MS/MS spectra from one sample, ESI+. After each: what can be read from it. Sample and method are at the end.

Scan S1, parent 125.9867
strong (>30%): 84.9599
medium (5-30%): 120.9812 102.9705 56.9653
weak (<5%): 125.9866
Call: Reads as calcium adduct ion (CaC3H4NO2+). (p = 0.65). Eluted at 240 s.

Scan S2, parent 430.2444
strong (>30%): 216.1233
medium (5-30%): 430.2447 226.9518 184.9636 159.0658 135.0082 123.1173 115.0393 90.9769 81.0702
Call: Tentative composition C21H36NO8+. (p = 0.64). Eluted at 224 s.
Fragment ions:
81.0702 C6H9+
115.0393 C5H7O3+
123.1173 C9H15+
159.0658 C7H11O4+
216.1233 C10H18NO4+
430.2447 C21H36NO8+ precursor

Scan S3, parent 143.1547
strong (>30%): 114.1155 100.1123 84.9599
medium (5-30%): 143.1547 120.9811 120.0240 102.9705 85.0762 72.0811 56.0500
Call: C8H19N2+; most likely C8H18N2 as [M+H]+. No structure assigned. (p = 0.74). Eluted at 224 s.
Fragment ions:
56.0500 C3H6N+
72.0811 C4H10N+
85.0762 C4H9N2+
100.1123 C6H14N+
143.1547 C8H19N2+ precursor

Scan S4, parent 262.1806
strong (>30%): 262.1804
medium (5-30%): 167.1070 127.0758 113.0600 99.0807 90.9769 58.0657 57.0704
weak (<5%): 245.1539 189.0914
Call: C16H24NO2+; most likely C16H23NO2 as [M+H]+. No structure assigned. This scan alone may not settle the call. (p = 0.77). Eluted at 236 s.
Fragment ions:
57.0704 C4H9+
58.0657 C3H8N+
99.0807 C6H11O+
113.0600 C6H9O2+
127.0758 C7H11O2+
167.1070 C10H15O2+
189.0914 C12H13O2+
245.1539 C16H21O2+
262.1804 C16H24NO2+ precursor

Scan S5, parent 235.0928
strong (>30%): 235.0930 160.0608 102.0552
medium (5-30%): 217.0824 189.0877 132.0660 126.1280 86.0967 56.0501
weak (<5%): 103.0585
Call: [M+H]+ of C8H14N2O6, probably Ethylenediaminetriacetic acid, O=C(O)CNCCN(CC(=O)O)CC(=O)O. Likely class: Carboxylic acids and derivatives. (p = 0.70). Eluted at 231 s.
Fragment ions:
56.0501 C3H6N+
86.0967 C5H12N+
102.0552 C4H8NO2+ (*CCNCC(=O)O)
132.0660 C5H10NO3+
160.0608 C6H10NO4+ (*CCN(CC(=O)O)CC(=O)O)
189.0877 C7H13N2O4+
217.0824 C8H13N2O5+
235.0930 C8H15N2O6+ precursor
Structure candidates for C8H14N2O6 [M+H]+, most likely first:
Ethylenediaminetriacetic acid, O=C(O)CNCCN(CC(=O)O)CC(=O)O 0.70
other 0.30

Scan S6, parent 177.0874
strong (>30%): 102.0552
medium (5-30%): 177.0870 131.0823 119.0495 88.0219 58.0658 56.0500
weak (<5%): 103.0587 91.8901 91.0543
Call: [M+H]+ of C6H12N2O4, probably Ethylenediaminediacetic acid, O=C(O)CNCCNCC(=O)O. Likely class: Carboxylic acids and derivatives. (p = 0.72). Eluted at 240 s.
Fragment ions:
56.0500 C3H6N+
58.0658 C3H8N+
102.0552 C4H8NO2+ (*CCNCC(=O)O)
131.0823 C5H11N2O2+
177.0870 C6H13N2O4+ precursor
Structure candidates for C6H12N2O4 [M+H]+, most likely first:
Ethylenediaminediacetic acid, O=C(O)CNCCNCC(=O)O 0.72
2-[2-aminoethyl(carboxymethyl)amino]acetic acid, NCCN(CC(=O)O)CC(=O)O 0.11
other 0.17

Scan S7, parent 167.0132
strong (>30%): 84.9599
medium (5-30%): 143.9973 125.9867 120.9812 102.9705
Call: Likely inorganic or metal-containing ion. (p = 0.80). Eluted at 229 s.

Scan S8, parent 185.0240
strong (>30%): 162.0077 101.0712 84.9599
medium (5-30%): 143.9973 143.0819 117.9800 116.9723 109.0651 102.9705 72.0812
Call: Likely inorganic or metal-containing ion. This scan alone may not settle the call. (p = 0.78). Eluted at 237 s.

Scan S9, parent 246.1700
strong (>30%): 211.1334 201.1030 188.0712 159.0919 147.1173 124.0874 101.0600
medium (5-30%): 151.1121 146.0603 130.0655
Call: Tentative composition C12H24NO4+. Some main peaks are unassigned, so the spectrum may be mixed. Eluted at 228 s.

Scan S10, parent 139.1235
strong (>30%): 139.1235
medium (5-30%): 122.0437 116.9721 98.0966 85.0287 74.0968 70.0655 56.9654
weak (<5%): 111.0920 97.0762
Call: Tentative composition C8H15N2+. This spectrum alone may not be enough to confirm it. Eluted at 239 s.

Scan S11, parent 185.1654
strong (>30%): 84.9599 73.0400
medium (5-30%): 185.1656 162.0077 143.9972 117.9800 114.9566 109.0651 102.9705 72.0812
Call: Tentative composition C10H21N2O+. This spectrum alone may not be enough to confirm it. Some main peaks are unassigned, so the spectrum may be mixed. Eluted at 228 s.

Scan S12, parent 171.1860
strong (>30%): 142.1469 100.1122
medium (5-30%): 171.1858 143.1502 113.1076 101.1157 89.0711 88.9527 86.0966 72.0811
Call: C10H23N2+; most likely C10H22N2 as [M+H]+. No structure assigned. (p = 0.88). Eluted at 240 s.
Fragment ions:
72.0811 C4H10N+
86.0966 C5H12N+
100.1122 C6H14N+
113.1076 C6H13N2+
171.1858 C10H23N2+ precursor
Structure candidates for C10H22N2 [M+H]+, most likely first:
N,N,N',N'-tetraethylethene-1,2-diamine, CCN(C=CN(CC)CC)CC 0.15
other 0.85

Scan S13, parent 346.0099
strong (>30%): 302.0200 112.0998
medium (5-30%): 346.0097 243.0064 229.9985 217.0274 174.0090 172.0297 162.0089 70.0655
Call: Neutral losses: CO2 to 302.0200. Low-mass fragments fit 70.0655 C4H8N+. Often a marker: 70.0655 (proline immonium); isomers are possible. Eluted at 234 s.

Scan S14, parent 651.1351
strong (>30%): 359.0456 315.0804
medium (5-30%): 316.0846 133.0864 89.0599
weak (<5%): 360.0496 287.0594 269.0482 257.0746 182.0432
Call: Low-mass fragments fit 133.0864 C6H13O3+, 89.0599 C4H9O2+. Eluted at 230 s.

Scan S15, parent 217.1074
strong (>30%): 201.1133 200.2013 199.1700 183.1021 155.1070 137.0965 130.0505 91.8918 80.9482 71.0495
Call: Tentative composition C10H17O5+. This scan alone may not settle the call. Eluted at 230 s.

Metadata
Source: Rattus norvegicus
Acquired on: Q Exactive
Sex: male
Title: Nicotine Feeding Response Metabolomics
MassIVE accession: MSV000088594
